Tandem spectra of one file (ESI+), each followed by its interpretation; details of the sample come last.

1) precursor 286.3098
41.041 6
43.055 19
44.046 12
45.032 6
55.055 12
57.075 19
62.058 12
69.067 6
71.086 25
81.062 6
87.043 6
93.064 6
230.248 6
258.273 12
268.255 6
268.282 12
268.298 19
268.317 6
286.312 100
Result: Composition C18H40NO+; not identified further. RT 41 s.

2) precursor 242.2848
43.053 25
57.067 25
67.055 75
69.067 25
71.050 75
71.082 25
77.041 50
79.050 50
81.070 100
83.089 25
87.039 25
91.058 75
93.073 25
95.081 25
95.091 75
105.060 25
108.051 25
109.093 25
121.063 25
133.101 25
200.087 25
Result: Tentative composition C16H36N+. This scan alone may not settle the call. Much of the strong signal is not assigned to this ion. RT 44 s.

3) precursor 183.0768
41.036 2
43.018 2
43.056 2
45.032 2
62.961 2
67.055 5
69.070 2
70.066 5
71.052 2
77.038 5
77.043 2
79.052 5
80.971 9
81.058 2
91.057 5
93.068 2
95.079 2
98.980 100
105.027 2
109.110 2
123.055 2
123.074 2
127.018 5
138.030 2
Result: Tentative composition C6H16O4P+. Much of the strong signal is not assigned to this ion. The spectrum may be mixed. RT 46 s.

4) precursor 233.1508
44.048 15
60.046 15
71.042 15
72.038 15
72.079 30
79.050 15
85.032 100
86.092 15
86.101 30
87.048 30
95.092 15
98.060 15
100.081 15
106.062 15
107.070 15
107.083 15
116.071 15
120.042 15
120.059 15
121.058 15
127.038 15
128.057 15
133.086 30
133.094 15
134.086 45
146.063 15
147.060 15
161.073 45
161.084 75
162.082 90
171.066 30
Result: Low-mass fragments fit 116.071 C5H10NO2+, 107.070 C4H11O3+. The spectrum may be mixed. RT 44 s.

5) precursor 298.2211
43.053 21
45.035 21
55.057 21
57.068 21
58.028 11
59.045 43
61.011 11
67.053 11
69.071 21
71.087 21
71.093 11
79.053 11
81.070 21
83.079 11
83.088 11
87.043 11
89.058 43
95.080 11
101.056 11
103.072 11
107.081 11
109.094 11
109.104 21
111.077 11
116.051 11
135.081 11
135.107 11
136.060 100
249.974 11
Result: Tentative composition C13H32NO6+. This spectrum alone may not be enough to confirm it. Much of the strong signal is not assigned to this ion. The spectrum may be mixed. RT 46 s.

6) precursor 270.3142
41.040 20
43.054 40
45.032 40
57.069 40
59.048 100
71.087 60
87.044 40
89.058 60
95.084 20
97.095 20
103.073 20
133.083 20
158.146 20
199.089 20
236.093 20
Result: Tentative composition C18H40N+. This scan alone may not settle the call. Much of the strong signal is not assigned to this ion. The spectrum may be mixed. RT 45 s.

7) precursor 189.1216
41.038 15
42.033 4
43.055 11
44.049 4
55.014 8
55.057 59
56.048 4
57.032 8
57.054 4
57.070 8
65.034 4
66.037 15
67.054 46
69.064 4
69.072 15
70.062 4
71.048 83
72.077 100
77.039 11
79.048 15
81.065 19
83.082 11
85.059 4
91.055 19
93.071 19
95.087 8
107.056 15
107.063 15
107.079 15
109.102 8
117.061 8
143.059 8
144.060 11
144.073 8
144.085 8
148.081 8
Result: Low-mass fragments fit 57.070 C4H9+, 41.038 C3H5+. RT 47 s.

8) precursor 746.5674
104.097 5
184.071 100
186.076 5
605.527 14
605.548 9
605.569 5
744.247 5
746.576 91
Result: Composition C41H81NO8P+; not identified further. RT 40 s.

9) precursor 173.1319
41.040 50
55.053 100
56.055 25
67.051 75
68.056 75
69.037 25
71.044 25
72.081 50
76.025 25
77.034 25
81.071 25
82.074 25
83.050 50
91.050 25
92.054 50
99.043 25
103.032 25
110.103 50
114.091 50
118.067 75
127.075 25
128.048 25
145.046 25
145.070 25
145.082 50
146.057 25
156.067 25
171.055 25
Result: Low-mass fragments fit 81.071 C6H9+, 55.053 C4H7+, 41.040 C3H5+. RT 43 s.

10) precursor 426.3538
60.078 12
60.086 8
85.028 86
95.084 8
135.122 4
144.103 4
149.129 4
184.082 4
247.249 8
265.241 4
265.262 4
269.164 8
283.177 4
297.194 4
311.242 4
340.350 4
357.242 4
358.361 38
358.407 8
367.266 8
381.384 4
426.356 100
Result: Tentative composition C23H49NNaO4+. Another ion of the same compound would help confirm this. Estimated probability 0.84. RT 40 s.
Peak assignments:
85.028: C4H5O2+
426.356: precursor

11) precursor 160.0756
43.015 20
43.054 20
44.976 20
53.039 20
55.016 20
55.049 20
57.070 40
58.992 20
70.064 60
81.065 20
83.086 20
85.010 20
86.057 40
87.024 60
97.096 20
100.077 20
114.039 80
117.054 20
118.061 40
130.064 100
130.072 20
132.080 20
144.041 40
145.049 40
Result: Tentative composition C10H10NO+. Possibly formed in the source. Much of the strong signal is not assigned to this ion. The spectrum may be mixed. RT 42 s.

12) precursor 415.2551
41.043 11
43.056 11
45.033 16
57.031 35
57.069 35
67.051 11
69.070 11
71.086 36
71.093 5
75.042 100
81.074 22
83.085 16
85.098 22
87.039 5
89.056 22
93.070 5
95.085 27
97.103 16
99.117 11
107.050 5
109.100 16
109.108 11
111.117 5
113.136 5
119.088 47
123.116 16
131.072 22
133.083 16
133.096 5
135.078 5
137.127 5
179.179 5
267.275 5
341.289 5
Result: Tentative composition C18H39O10+. Another ion of the same compound would help confirm this. Much of the strong signal is not assigned to this ion. The spectrum may be mixed. RT 41 s.

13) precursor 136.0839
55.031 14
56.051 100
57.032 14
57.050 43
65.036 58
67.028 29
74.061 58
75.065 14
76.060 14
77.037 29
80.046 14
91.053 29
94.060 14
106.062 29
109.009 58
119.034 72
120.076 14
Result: Low-mass fragments fit 74.061 C3H8NO+. RT 50 s.

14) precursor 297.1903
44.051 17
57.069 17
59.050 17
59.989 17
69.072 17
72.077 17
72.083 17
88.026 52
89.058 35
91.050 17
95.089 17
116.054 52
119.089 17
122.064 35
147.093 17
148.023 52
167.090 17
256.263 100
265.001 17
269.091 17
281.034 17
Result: Low-mass fragments fit 59.050 C3H7O+, 57.069 C4H9+, 44.051 C2H6N+. The spectrum may be mixed. RT 49 s.

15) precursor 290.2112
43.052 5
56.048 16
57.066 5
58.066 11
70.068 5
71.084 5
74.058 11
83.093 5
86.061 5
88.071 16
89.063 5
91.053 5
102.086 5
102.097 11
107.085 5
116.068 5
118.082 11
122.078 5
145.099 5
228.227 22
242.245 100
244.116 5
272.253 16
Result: Low-mass fragments fit 86.061 C4H8NO+, 58.066 C3H8N+, 56.048 C3H6N+. The spectrum may be mixed. RT 50 s.

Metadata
Sample origin: Homo sapiens
Acquired on: ABI Sciex 6600 TripleTOF
Sample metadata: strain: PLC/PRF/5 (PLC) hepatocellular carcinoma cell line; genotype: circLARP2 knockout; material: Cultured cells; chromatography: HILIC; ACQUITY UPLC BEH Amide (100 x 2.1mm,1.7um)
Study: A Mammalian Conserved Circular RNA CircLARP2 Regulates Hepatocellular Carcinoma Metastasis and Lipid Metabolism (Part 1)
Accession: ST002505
